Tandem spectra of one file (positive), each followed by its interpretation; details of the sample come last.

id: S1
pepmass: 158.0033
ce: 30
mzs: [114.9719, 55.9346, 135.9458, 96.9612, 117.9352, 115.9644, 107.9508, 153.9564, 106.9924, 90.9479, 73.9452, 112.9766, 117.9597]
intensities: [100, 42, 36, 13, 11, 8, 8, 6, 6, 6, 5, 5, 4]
Reads as inorganic or metal-containing ion. (p = 0.80). Retention 20 s.

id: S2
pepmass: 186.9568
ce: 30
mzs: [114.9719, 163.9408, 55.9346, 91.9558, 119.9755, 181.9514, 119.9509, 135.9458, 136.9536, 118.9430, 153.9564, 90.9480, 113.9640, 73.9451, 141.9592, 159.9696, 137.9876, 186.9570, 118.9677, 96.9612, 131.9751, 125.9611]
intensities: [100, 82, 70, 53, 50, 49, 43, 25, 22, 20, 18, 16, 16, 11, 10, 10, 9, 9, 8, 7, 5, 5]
Reads as inorganic or metal-containing ion. (p = 0.80). Retention 20 s.

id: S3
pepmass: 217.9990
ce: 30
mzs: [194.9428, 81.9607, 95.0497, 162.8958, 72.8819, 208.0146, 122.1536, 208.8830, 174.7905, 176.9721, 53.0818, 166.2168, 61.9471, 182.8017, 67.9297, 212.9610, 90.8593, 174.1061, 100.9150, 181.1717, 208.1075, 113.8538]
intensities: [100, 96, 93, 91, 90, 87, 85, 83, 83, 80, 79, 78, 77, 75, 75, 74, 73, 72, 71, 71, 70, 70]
Reads as inorganic or metal-containing ion. (p = 0.65). Retention 20 s.

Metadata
MS platform: Thermo Orbitrap Exploris 120
Study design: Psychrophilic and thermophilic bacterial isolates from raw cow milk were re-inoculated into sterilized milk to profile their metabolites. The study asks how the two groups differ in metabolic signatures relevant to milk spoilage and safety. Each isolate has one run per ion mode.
Sample: strain: isolate GR1; group: thermophile; material: sterilized milk culture; treatment: thermophilic isolate inoculated, 55 C for 48 hours; method: positive ion mode
Project: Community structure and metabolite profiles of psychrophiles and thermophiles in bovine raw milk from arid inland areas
